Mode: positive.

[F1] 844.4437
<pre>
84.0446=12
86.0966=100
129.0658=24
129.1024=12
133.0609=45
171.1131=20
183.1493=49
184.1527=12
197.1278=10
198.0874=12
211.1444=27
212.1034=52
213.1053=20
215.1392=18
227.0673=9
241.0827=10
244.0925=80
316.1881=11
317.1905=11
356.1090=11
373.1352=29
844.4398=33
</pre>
Ion formula probably C36H62N9O14+. Another ion of the same compound would help confirm this. (p = 0.58). Retention time: 2.3 min.

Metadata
Organisms in the study include: Pseudomonas, Bacillus
MS platform: Q Exactive
Sample: medium: LB; time: 96 hours
Project: Pseud Bac timecourse
Accession: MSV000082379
